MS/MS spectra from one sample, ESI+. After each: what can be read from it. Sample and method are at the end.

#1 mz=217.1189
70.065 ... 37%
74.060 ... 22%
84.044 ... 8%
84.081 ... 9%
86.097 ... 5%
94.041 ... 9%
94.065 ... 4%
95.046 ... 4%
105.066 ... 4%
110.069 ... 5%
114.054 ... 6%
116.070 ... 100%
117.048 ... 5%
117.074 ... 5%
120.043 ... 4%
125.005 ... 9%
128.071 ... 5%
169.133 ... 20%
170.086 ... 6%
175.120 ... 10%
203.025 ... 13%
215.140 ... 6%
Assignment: [M+H]+ of C9H16N2O4; a weak lead is H-thr-pro-oh, CC(O)C(N)C(=O)N1CCCC1C(=O)O or something close to it. Class: Carboxylic acids and derivatives. Confidence 0.55. RT = 26 s.
Structure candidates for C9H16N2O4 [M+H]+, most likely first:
- H-thr-pro-oh, CC(O)C(N)C(=O)N1CCCC1C(=O)O, p=55%
- not listed, p=45%
Fragment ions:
- 70.065 C4H8N+
- 74.060 C3H8NO+
- 84.044 C4H6NO+
- 84.081 C5H10N+
- 86.097 C5H12N+
- 94.065 C6H8N+
- 105.066 C3H9N2O2+
- 114.054 C5H8NO2+
- 116.070 C5H10NO2+
- 120.043 C7H6NO+ (C2H11NO3 lost)
- 128.071 C6H10NO2+ (C3H7NO2 lost)

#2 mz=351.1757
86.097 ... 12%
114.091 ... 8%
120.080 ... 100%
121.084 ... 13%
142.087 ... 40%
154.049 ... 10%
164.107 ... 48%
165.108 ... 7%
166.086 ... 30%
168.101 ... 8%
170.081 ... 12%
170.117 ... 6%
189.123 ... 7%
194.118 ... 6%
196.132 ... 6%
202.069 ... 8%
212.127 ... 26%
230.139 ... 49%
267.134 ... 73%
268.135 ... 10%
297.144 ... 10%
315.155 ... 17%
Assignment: Ion C14H27N2O8+, likely [M+H]+ of C14H26N2O8; structure open. This scan alone may not settle the call. Confidence 0.92. RT = 34 s.
Structure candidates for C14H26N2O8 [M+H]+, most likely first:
- CC(C)CC(NCC(=O)C(O)C(O)C(O)CO)C(=O)NCC(=O)O (in silico), p=9%
- CCC(C)C(NCC(=O)C(O)C(O)C(O)CO)C(=O)NCC(=O)O (in silico), p=4%
- not listed, p=87%
Fragment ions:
- 86.097 C5H12N+
- 114.091 C6H12NO+
- 120.080 C8H10N+
- 142.087 C7H12NO2+
- 154.049 C7H8NO3+
- 164.107 C10H14NO+
- 166.086 C9H12NO2+
- 168.101 C9H14NO2+
- 170.081 C8H12NO3+
- 170.117 C9H16NO2+
- 189.123 C8H17N2O3+
- 194.118 C11H16NO2+
- 196.132 C11H18NO2+
- 202.069 C8H12NO5+
- 212.127 C11H18NO3+
- 230.139 C11H20NO4+
- 267.134 C13H19N2O4+ (CH8O4 lost)
- 297.144 C14H21N2O5+ (3 H2O lost)
- 315.155 C14H23N2O6+ (2 H2O lost)

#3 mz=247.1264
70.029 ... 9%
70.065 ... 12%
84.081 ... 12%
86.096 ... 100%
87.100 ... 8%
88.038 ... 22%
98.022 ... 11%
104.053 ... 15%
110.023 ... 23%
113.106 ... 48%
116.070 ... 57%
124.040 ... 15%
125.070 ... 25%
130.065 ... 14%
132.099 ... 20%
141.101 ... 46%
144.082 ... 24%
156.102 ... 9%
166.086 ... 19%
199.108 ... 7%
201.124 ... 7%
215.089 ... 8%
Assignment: [M+H]+ of C10H18N2O5; a weak lead is aspartylleucine, CC(C)CC(NC(=O)C(N)CC(=O)O)C(=O)O or something close to it. This scan alone may not settle the call. Confidence 0.68. RT = 48 s.
Structure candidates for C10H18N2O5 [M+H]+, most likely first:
- aspartylleucine, CC(C)CC(NC(=O)C(N)CC(=O)O)C(=O)O, p=41%
- Asp-Ile, CCC(C)C(NC(=O)C(N)CC(=O)O)C(=O)O, p=5%
- not listed, p=54%
Fragment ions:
- 70.029 C3H4NO+
- 70.065 C4H8N+
- 84.081 C5H10N+
- 86.096 C5H12N+
- 88.038 C3H6NO2+
- 98.022 C4H4NO2+
- 110.023 C5H4NO2+
- 113.106 C6H13N2+
- 116.070 C5H10NO2+
- 124.040 C6H6NO2+
- 125.070 C6H9N2O+
- 130.065 C9H8N+
- 141.101 C7H13N2O+
- 156.102 C8H14NO2+ (C2H5NO3 lost)
- 166.086 C9H12NO2+ (CH7NO3 lost)
- 199.108 C9H15N2O3+ (CH4O2 lost)
- 201.124 C9H17N2O3+ (CH2O2 lost)

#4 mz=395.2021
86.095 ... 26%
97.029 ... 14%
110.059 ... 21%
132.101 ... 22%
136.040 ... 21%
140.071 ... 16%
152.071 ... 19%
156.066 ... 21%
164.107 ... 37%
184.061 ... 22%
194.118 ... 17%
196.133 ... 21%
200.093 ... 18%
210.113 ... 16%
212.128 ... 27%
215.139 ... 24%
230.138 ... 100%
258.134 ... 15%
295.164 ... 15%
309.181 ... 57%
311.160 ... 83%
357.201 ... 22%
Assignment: Ion C16H31N2O9+, likely [M+H]+ of C16H30N2O9; structure open. This scan alone may not settle the call. Confidence 0.82. RT = 52 s.
Fragment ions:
- 86.095 C5H12N+
- 97.029 C5H5O2+
- 110.059 C6H8NO+
- 132.101 C6H14NO2+
- 136.040 C7H6NO2+
- 140.071 C7H10NO2+
- 152.071 C8H10NO2+
- 156.066 C7H10NO3+
- 164.107 C10H14NO+
- 184.061 C8H10NO4+
- 194.118 C11H16NO2+
- 196.133 C11H18NO2+
- 200.093 C9H14NO4+
- 210.113 C11H16NO3+
- 212.128 C11H18NO3+
- 215.139 C10H19N2O3+
- 230.138 C11H20NO4+
- 258.134 C12H20NO5+
- 295.164 C15H23N2O4+
- 311.160 C15H23N2O5+ (CH8O4 lost)

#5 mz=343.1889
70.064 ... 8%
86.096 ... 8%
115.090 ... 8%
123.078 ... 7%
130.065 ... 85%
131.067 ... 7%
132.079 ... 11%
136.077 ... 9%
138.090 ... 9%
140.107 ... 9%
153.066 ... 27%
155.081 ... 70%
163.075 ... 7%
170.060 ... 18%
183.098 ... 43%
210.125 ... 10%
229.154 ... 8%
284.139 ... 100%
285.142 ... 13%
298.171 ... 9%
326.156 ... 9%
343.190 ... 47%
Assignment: [M+H]+ of C17H22N6O2; a weak lead is NC(N)=NCCCC1NC(=O)C(Cc2c[nH]c3ccccc23)NC1=O or something close to it. Class: Indoles and derivatives. This scan alone may not settle the call. Confidence 0.51. RT = 66 s.
Structure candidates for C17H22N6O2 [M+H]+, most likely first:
- NC(N)=NCCCC1NC(=O)C(Cc2c[nH]c3ccccc23)NC1=O, p=51%
- not listed, p=49%
Fragment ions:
- 70.064 C4H8N+
- 86.096 C5H12N+
- 130.065 C9H8N+
- 132.079 C9H10N+
- 136.077 C8H10NO+
- 140.107 C8H14NO+
- 153.066 C7H9N2O2+
- 155.081 C7H11N2O2+
- 163.075 C10H11O2+
- 170.060 C11H8NO+
- 183.098 C6H11N6O+
- 210.125 C10H16N3O2+
- 284.139 C16H18N3O2+ (CH5N3 lost)
- 343.190 C17H23N6O2+ (precursor)

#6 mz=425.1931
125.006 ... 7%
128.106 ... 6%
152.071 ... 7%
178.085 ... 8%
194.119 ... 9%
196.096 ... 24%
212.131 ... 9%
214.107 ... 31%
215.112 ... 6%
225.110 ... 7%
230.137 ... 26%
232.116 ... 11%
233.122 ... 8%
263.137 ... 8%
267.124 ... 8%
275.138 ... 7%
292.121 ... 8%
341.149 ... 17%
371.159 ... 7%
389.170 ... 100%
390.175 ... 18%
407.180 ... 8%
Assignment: Tentative composition C20H29N2O8+. Confidence 0.52. RT = 75 s.
Structure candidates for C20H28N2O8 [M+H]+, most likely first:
- O=C(O)C(Cc1ccccc1)NC(=O)C1CCCN1CC1(O)OC(CO)C(O)C1O (in silico), p=9%
- O=C(O)C(Cc1ccccc1)NC(=O)C1CCCN1CC(=O)C(O)C(O)C(O)CO (in silico), p=4%
- not listed, p=87%
Fragment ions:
- 128.106 C7H14NO+
- 152.071 C8H10NO2+
- 178.085 C10H12NO2+
- 194.119 C11H16NO2+
- 196.096 C10H14NO3+
- 214.107 C10H16NO4+
- 230.137 C11H20NO4+
- 232.116 C10H18NO5+
- 263.137 C14H19N2O3+
- 267.124 C14H19O5+
- 275.138 C15H19N2O3+
- 341.149 C19H21N2O4+ (CH8O4 lost)
- 371.159 C20H23N2O5+ (3 H2O lost)
- 389.170 C20H25N2O6+ (2 H2O lost)
- 407.180 C20H27N2O7+ (H2O lost)

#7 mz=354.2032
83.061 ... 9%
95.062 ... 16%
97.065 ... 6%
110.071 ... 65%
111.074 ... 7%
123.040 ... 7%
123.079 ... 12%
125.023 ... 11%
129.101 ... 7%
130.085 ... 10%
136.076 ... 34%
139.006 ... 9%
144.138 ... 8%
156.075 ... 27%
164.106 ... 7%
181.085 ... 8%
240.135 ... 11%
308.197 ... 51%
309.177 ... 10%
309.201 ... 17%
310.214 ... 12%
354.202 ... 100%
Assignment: Ion C17H28N3O5+, likely [M+H]+ of C17H27N3O5; structure open. Confidence 0.84. RT = 83 s.
Structure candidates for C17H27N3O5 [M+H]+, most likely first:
- O=C(O)CCCCCCCCCC(=O)NC(Cc1cnc[nH]1)C(=O)O (in silico), p=19%
- not listed, p=81%
Fragment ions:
- 83.061 C4H7N2+
- 95.062 C5H7N2+
- 97.065 C6H9O+
- 110.071 C5H8N3+
- 123.040 C2H7N2O4+
- 125.023 C6H5O3+
- 129.101 C6H13N2O+
- 130.085 C6H12NO2+
- 136.076 C8H10NO+
- 144.138 C8H18NO+
- 156.075 C6H10N3O2+
- 164.106 C10H14NO+
- 181.085 C10H13O3+
- 240.135 C11H18N3O3+
- 308.197 C16H26N3O3+ (CH2O2 lost)
- 310.214 C16H28N3O3+ (CO2 lost)
- 354.202 C17H28N3O5+ (precursor)

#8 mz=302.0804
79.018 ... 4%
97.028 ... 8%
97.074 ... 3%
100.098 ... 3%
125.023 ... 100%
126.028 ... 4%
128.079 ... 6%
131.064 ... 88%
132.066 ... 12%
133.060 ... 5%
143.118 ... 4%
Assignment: [M+H]+ of C11H15N3O5S, probably CNC(=C[N+](=O)[O-])NCCSCc1ccc(C(=O)O)o1. Confidence 0.74. RT = 156 s.
Structure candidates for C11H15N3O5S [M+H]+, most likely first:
- CNC(=C[N+](=O)[O-])NCCSCc1ccc(C(=O)O)o1, p=74%
- not listed, p=26%
Fragment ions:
- 79.018 C5H3O+
- 97.028 C5H5O2+
- 125.023 C6H5O3+ (piece *Cc1ccc(C(=O)O)o1)
- 131.064 C5H11N2S+
- 133.060 C4H9N2O3+

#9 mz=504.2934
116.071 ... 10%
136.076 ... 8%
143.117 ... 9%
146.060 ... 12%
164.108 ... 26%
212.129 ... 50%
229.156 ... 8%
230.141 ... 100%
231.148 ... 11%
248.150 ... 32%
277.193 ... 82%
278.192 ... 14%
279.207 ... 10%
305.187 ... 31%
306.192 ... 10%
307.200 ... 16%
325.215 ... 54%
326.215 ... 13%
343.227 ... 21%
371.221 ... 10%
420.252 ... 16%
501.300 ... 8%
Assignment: Ion C23H42N3O9+, likely [M+H]+ of C23H41N3O9; structure open. Confidence 0.79. RT = 214 s.
Structure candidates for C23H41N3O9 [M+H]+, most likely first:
- CC(C)CC(NCC(=O)C(O)C(O)C(O)CO)C(=O)NC(CC(C)C)C(=O)N1CCCC1C(=O)O (in silico), p=12%
- not listed, p=88%
Fragment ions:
- 116.071 C5H10NO2+
- 136.076 C8H10NO+
- 143.117 C7H15N2O+
- 146.060 C9H8NO+
- 164.108 C10H14NO+
- 212.129 C11H18NO3+
- 231.148 C14H19N2O+
- 248.150 C11H22NO5+
- 278.192 C20H24N+
- 279.207 C16H27N2O2+
- 307.200 C17H27N2O3+
- 326.215 C14H32NO7+
- 343.227 C22H31O3+
- 420.252 C22H34N3O5+ (CH8O4 lost)

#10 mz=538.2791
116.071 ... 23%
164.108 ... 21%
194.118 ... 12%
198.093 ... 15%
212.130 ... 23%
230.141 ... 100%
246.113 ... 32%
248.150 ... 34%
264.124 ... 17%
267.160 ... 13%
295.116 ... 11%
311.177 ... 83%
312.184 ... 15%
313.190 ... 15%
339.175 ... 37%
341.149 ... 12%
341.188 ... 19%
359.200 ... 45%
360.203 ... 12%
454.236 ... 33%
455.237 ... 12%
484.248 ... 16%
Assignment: Ion C26H40N3O9+, likely [M+H]+ of C26H39N3O9; structure open. Confidence 0.75. RT = 219 s.
Structure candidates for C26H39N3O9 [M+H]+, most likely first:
- CC(C)CC(NCC(=O)C(O)C(O)C(O)CO)C(=O)NC(Cc1ccccc1)C(=O)N1CCCC1C(=O)O (in silico), p=10%
- not listed, p=90%
Fragment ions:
- 116.071 C5H10NO2+
- 164.108 C10H14NO+
- 194.118 C11H16NO2+
- 198.093 C13H12NO+
- 246.113 C14H16NO3+
- 248.150 C11H22NO5+
- 264.124 C14H18NO4+
- 267.160 C15H23O4+
- 313.190 C19H25N2O2+
- 339.175 C13H27N2O8+
- 454.236 C25H32N3O5+ (CH8O4 lost)
- 484.248 C26H34N3O6+ (3 H2O lost)

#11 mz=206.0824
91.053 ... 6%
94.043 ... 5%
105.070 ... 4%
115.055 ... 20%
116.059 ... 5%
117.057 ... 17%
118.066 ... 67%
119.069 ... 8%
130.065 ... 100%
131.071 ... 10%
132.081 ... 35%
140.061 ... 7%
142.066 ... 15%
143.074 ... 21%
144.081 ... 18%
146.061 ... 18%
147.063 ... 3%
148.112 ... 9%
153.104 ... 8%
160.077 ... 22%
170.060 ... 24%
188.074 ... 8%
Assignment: [M+H]+ of C11H11NO3, probably Indolelactic acid, O=C(O)C(O)Cc1c[nH]c2ccccc12. Confidence 0.89. RT = 221 s.
Structure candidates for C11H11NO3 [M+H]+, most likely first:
- Indolelactic acid, O=C(O)C(O)Cc1c[nH]c2ccccc12, p=89%
- not listed, p=11%
Fragment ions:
- 91.053 C7H7+
- 105.070 C8H9+
- 115.055 C9H7+ (C2H5NO3 lost)
- 118.066 C8H8N+ (piece *c1c[nH]c2ccccc12)
- 130.065 C9H8N+ indolylmethyl (quinolinium)
- 132.081 C9H10N+ (piece *Cc1c[nH]c2ccccc12)
- 142.066 C10H8N+ (CH2O2 + H2O lost)
- 144.081 C10H10N+ (CH2O3 lost)
- 146.061 C9H8NO+ (C2H4O2 lost)
- 160.077 C10H10NO+ (CH2O2 lost)
- 170.060 C11H8NO+ (2 H2O lost)

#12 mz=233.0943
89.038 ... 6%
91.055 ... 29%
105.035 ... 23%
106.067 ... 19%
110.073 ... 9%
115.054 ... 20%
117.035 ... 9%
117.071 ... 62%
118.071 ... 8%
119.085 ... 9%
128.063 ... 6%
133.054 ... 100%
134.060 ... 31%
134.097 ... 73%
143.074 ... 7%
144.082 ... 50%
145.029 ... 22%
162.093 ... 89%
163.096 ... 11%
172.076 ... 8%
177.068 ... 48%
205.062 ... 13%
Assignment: [M+H]+ of C12H12N2O3; best candidate, uncertain: Phenobarbital, CCC1(c2ccccc2)C(=O)N=C(O)NC1=O. Confidence 0.53. RT = 246 s.
Structure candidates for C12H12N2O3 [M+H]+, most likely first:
- Phenobarbital, CCC1(c2ccccc2)C(=O)N=C(O)NC1=O, p=53%
- 5-(3-ethylphenyl)-1,3-diazinane-2,4,6-trione, CCc1cccc(C2C(=O)NC(=O)NC2=O)c1, p=6%
- 5-[ethoxy(phenyl)methylidene]imidazolidine-2,4-dione, CCOC(=C1NC(=O)NC1=O)c1ccccc1, p=4%
- 5-(2-ethylphenyl)-1,3-diazinane-2,4,6-trione, CCc1ccccc1C1C(=O)NC(=O)NC1=O, p=3%
- not listed, p=34%
Fragment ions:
- 89.038 C7H5+
- 91.055 C7H7+
- 105.035 C7H5O+
- 115.054 C9H7+
- 117.035 C8H5O+
- 117.071 C9H9+
- 119.085 C9H11+
- 134.060 C8H8NO+ (C4H5NO2 lost)
- 134.097 C9H12N+ (C3HNO3 lost)
- 144.082 C10H10N+ (C2H3NO3 lost)
- 145.029 C9H5O2+ (C3H8N2O lost)
- 162.093 C10H12NO+ (C2HNO2 lost)
- 172.076 C11H10NO+ (CH3NO2 lost)
- 205.062 C10H9N2O3+ (C2H4 lost)

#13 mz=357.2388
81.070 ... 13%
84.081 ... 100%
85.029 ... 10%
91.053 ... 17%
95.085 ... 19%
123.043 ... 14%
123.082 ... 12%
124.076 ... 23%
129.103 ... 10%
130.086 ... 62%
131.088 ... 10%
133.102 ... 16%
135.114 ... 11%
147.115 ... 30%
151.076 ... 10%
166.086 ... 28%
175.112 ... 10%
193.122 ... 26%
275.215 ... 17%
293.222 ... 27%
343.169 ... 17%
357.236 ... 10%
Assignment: Ion C18H33N2O5+, likely [M+H]+ of C18H32N2O5; structure open. Confidence 0.74. RT = 274 s.
Fragment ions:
- 81.070 C6H9+
- 84.081 C5H10N+
- 85.029 C4H5O2+
- 91.053 C7H7+
- 95.085 C7H11+
- 123.043 C7H7O2+
- 124.076 C7H10NO+
- 129.103 C6H13N2O+
- 130.086 C6H12NO2+
- 133.102 C10H13+
- 135.114 C5H15N2O2+
- 147.115 C11H15+
- 151.076 C9H11O2+
- 166.086 C9H12NO2+
- 175.112 C12H15O+
- 193.122 C12H17O2+
- 275.215 C17H27N2O+ (CH6O4 lost)
- 293.222 C17H29N2O2+ (CH2O2 + H2O lost)
- 357.236 C18H33N2O5+ (precursor)

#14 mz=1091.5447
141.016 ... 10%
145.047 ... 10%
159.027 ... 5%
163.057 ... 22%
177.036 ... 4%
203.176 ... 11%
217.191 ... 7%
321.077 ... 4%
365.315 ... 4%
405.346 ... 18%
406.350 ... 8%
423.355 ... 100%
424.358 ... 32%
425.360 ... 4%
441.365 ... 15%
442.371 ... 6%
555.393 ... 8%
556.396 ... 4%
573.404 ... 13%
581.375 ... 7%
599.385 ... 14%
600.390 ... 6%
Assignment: Tentative composition C52H87N2O18S2+. Another ion of the same compound would help confirm this. Confidence 0.74. RT = 280 s.
Fragment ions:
- 163.057 C10H11S+
- 177.036 C10H9OS+
- 203.176 C10H23N2O2+
- 217.191 C11H25N2O2+
- 423.355 C25H47N2O3+
- 441.365 C25H49N2O4+

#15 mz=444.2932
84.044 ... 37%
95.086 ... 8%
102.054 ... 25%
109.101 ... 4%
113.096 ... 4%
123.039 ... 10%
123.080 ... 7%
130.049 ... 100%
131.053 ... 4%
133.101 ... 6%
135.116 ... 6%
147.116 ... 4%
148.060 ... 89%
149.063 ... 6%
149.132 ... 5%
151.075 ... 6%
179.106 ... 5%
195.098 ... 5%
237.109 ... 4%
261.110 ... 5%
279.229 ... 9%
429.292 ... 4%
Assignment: [M+H]+ of C23H41NO7; a weak lead is 2-(17-carboxyheptadecanoylamino)pentanedioic acid, O=C(O)CCCCCCCCCCCCCCCCC(=O)NC(CCC(=O)O)C(=O)O or something close to it. Confidence 0.52. RT = 302 s.
Structure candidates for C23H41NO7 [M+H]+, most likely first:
- 2-(17-carboxyheptadecanoylamino)pentanedioic acid, O=C(O)CCCCCCCCCCCCCCCCC(=O)NC(CCC(=O)O)C(=O)O, p=17%
- O=C(O)CCC(NC(=O)CCCCCCCC1OC1CCCCCCCCO)C(=O)O (in silico), p=5%
- CCCCCCC(O)CC1OC1CCCCCCCC(=O)NC(CCC(=O)O)C(=O)O (in silico), p=4%
- not listed, p=74%
Fragment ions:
- 84.044 C4H6NO+
- 95.086 C7H11+
- 102.054 C4H8NO2+
- 109.101 C8H13+
- 130.049 C5H8NO3+
- 133.101 C10H13+
- 135.116 C10H15+
- 148.060 C5H10NO4+
- 149.132 C11H17+
- 151.075 C9H11O2+
- 179.106 C11H15O2+
- 279.229 C18H31O2+

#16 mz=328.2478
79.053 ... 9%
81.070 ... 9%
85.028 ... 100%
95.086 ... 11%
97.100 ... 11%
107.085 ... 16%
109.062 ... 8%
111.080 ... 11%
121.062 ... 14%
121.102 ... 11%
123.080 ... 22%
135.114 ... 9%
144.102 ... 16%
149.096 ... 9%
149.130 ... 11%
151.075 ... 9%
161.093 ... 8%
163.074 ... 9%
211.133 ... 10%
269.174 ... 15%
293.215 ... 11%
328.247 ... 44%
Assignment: Tentative composition C18H34NO4+. Confidence 0.78. RT = 307 s.
Fragment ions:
- 79.053 C6H7+
- 81.070 C6H9+
- 85.028 C4H5O2+
- 95.086 C7H11+
- 97.100 C7H13+
- 107.085 C8H11+
- 111.080 C7H11O+
- 121.102 C9H13+
- 144.102 C7H14NO2+
- 149.096 C10H13O+
- 151.075 C9H11O2+
- 163.074 C10H11O2+
- 211.133 C12H19O3+
- 269.174 C15H25O4+ (C3H9N lost)
- 328.247 C18H34NO4+ (precursor)

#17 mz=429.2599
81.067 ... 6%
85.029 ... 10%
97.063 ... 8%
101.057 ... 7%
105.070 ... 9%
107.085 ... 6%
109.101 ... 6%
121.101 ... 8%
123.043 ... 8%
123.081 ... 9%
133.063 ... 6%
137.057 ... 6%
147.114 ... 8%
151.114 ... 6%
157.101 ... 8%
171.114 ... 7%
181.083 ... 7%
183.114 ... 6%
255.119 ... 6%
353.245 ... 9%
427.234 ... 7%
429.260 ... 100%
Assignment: [M+Na]+ of C24H38O5; best candidate, uncertain: 3-alpha-7-beta-12-keto, CC(CCC(=O)O)C1CCC2C3C(O)CC4CC(O)CCC4(C)C3CC(=O)C12C. Another ion of the same compound would help confirm this. Confidence 0.65. RT = 307 s.
Fragment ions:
- 85.029 C4H5O2+
- 105.070 C8H9+
- 109.101 C8H13+
- 121.101 C9H13+
- 133.063 C7H10NaO+
- 137.057 C6H10NaO2+
- 157.101 C12H13+
- 181.083 C8H14NaO3+
- 255.119 C11H20NaO5+
- 429.260 C24H38NaO5+ (precursor)

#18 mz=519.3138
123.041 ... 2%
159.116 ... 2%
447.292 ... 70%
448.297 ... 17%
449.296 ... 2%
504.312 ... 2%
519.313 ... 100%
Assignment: Ion C24H48NaO10+, likely [M+Na]+ of C24H48O10; structure open. Confidence 0.81. RT = 309 s.
Structure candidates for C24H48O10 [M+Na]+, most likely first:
- CC(O)COC(C)COC(C)COC(C)COC(C)COC(C)COC(C)COCCC(=O)O, p=22%
- CC(O)COC(C)COC(C)COC(C)COC(C)COC(C)COC(C)COC(C)C(=O)O (in silico), p=4%
- CCCCCCCOCCOCCOCCOCCOCCOCCOCCOCCC(=O)O, p=3%
- CC(CO)OCC(C)OCC(C)OCC(C)OCC(C)OCC(C)OCC(C)OCCC(=O)O (in silico), p=3%
- not listed, p=68%

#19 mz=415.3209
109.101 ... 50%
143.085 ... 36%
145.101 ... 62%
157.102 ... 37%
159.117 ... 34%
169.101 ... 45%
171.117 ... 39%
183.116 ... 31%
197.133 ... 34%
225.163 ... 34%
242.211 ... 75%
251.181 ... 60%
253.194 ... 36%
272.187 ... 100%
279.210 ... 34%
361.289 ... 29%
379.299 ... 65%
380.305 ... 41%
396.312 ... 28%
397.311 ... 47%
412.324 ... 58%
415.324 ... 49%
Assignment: The ion is C27H43O3+. Confidence 0.91. RT = 311 s.
Fragment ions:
- 109.101 C8H13+
- 143.085 C11H11+
- 145.101 C11H13+
- 157.102 C12H13+
- 159.117 C12H15+
- 169.101 C13H13+
- 171.117 C13H15+
- 183.116 C14H15+
- 197.133 C15H17+
- 225.163 C17H21+
- 253.194 C19H25+
- 361.289 C27H37+ (3 H2O lost)
- 379.299 C27H39O+ (2 H2O lost)
- 397.311 C27H41O2+ (H2O lost)
- 415.324 C27H43O3+ (precursor)

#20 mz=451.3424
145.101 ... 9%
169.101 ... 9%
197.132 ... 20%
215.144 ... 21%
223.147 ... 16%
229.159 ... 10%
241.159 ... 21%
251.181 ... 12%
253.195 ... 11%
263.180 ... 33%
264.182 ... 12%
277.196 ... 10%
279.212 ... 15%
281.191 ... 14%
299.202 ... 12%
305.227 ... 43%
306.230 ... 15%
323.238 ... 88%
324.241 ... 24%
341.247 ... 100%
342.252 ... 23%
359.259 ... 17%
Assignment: Ion C27H47O5+, likely [M+H]+ of C27H46O5; structure open. Some main peaks are unassigned, so the spectrum may be mixed. RT = 312 s

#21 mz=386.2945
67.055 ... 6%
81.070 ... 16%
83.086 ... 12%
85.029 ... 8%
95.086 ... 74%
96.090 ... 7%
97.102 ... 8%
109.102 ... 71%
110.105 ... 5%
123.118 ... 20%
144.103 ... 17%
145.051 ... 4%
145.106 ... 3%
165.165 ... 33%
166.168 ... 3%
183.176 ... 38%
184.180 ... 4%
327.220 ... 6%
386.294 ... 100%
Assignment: Ion C21H40NO5+, likely [M+H]+ of C21H39NO5; structure open. Confidence 0.85. RT = 329 s.
Fragment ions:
- 67.055 C5H7+
- 81.070 C6H9+
- 83.086 C6H11+
- 85.029 C4H5O2+
- 95.086 C7H11+
- 97.102 C7H13+
- 109.102 C8H13+
- 123.118 C9H15+
- 144.103 C7H14NO2+
- 145.051 C6H9O4+
- 165.165 C12H21+
- 327.220 C18H31O5+ (C3H9N lost)
- 386.294 C21H40NO5+ (precursor)

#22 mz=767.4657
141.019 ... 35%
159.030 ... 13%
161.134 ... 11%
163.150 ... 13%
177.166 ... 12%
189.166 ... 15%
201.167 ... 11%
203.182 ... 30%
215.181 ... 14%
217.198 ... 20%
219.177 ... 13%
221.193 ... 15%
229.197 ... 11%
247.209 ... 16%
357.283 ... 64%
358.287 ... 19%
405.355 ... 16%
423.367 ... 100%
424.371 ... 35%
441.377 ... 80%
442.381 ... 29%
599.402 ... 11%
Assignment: The ion is C41H67O13+. Confidence 0.97. RT = 329 s.
Fragment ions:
- 141.019 C6H5O4+
- 159.030 C6H7O5+
- 163.150 C12H19+
- 177.166 C13H21+
- 215.181 C16H23+
- 229.197 C17H25+
- 357.283 C24H37O2+
- 441.377 C30H49O2+

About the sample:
Species: Homo sapiens
Instrument: maXis
Preparation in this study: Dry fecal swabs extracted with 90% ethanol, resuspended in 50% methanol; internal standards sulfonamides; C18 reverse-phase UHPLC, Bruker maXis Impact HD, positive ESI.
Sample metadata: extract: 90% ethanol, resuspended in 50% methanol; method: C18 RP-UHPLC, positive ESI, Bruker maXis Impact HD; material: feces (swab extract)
Dataset: feeding study
Accession: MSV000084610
